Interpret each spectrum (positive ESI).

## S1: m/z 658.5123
133.0805	524
155.1018	286
177.1079	514
220.1270	261
221.1347	151 "C17H17+"
245.2244	186 "C18H29+"
247.2029	238 "C17H27O+"
263.2347	277 "C18H31O+"
280.2622	290 "C18H34NO+"
291.2300	426 "C19H31O2+"
302.2437	520
318.2390	999
319.2433	196
332.2180	170
334.2334	268
336.1828	210
336.2503	216
364.2466	236
366.2610	426
459.2822	214 "C20H43O11+ (C13H29N lost)"
495.2679	336
551.3315	291
Which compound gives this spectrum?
Best ion formula, uncertain: C33H72NO11+. The call may need more than this one scan. Elutes at 10.7 min.

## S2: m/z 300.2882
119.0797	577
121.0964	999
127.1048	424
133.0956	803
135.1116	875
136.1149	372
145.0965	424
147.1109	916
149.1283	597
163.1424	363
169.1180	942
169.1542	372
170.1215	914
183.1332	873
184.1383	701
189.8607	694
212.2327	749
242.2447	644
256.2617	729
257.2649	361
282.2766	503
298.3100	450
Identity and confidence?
Best ion formula, uncertain: C18H38NO2+. Much of the strong signal is not assigned to this ion. Elutes at 10.7 min.

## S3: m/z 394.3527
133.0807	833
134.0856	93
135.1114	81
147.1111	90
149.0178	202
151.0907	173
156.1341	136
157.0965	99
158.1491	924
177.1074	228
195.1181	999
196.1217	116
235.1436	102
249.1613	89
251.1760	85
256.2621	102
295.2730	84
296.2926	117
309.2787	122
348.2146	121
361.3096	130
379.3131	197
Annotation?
Best ion formula, uncertain: C21H48NO5+. Much of the strong signal is not assigned to this ion. Elutes at 10.9 min.

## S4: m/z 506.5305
239.2337	76
256.2608	101 "C16H34NO+"
266.2820	282 "C18H36N+"
267.2855	55
268.2979	997 "C18H38N+"
269.3013	193
504.5156	97
506.5311	999 "C34H68NO+ (precursor)"
What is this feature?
Best ion formula, uncertain: C34H68NO+. Elutes at 10.9 min.
Structure candidates for C34H67NO [M+H]+, most likely first: 34% N-[(Z)-octadec-9-enyl]hexadecanamide, CCCCCCCCC=CCCCCCCCCNC(=O)CCCCCCCCCCCCCCC | 66% not listed

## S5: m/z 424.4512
186.2170	7
255.2295	9
256.2610	105 "C16H34NO+ (C12H24 lost)"
257.2641	20
424.4518	999 "C28H58NO+ (precursor)"
Identity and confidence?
Ion C28H58NO+, likely [M+H]+ of C28H57NO; structure open. Class: Fatty Acyls. Elutes at 11.0 min.
Structure candidates for C28H57NO [M+H]+, most likely first: 46% N-dodecylhexadecanamide, CCCCCCCCCCCCCCCC(=O)NCCCCCCCCCCCC | 54% not listed

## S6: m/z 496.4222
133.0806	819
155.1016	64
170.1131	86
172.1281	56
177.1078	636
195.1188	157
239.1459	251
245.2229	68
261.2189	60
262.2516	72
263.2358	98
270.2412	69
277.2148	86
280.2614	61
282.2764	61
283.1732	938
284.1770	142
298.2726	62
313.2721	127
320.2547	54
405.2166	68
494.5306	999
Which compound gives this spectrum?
Best ion formula, uncertain: C26H58NO7+. Much of the strong signal is not assigned to this ion. Elutes at 11.3 min.

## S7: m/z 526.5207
255.2293	18
270.2773	871 "C17H36NO+"
271.2807	151
272.2835	18
283.2614	713 "C18H35O2+"
284.2649	134
288.2878	49 "C17H38NO2+"
298.3089	24
526.5214	999 "C33H68NO3+ (precursor)"
What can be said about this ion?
Best ion formula, uncertain: C33H68NO3+. The call may need more than this one scan. Elutes at 11.4 min.

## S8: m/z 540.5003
133.0805	132
177.1076	124
241.2131	739
242.2167	120
247.2390	54
256.2611	654 "C16H34NO+"
257.2640	122
265.2500	35
269.2452	35
282.2772	267 "C18H36NO+"
283.2613	999 "C18H35O2+"
284.2576	841 "C17H34NO2+"
284.2913	32
285.2601	139
302.2673	197 "C17H36NO3+"
303.2704	56
326.3042	770 "C20H40NO2+"
327.2000	84
327.3076	143
344.3152	205 "C20H42NO3+ (C13H24O lost)"
345.3173	38
540.5006	262 "C33H66NO4+ (precursor)"
Which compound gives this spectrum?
Best ion formula, uncertain: C33H66NO4+. Elutes at 11.4 min.

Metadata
Organism or sample type: Aspergillus niger
Mass spectrometer: impact II
Study design: Aspergillus niger ATCC 1015 was grown in three different media (YPD, AF6 and EG:JM) to compare its metabolite profiles.
Medium: EG:JM
Strain: ATCC 1015
Study: Aspergillus niger ATCC 1015 in different media
